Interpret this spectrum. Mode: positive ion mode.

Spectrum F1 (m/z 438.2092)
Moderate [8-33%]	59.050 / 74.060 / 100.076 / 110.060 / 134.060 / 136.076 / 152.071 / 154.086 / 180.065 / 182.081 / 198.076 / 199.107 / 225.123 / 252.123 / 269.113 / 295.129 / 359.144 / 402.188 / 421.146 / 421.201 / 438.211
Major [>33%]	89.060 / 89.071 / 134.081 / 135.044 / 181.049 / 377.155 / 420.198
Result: Ranked ion formulas (unconfirmed): C17H32N3O10+ 0.23. Losses from the precursor: H2O to 420.198, 2 H2O to 402.188. By mass alone: 134.081 C5H12NO3+, 110.060 C6H8NO+, 89.071 C3H9N2O+, 89.060 C4H9O2+, 74.060 C3H8NO+, 59.050 C3H7O+. tR 20 s.

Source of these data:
Species: Mus musculus
Acquired on: Q Exactive
Study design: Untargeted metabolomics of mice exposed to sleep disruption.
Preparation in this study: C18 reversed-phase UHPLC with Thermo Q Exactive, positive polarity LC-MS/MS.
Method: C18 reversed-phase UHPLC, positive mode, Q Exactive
Treatment: sleep disruption (group not specified)
Strain: C57BL/6N
Data set: ONR MouseStudy
Tags: Sleep disruption
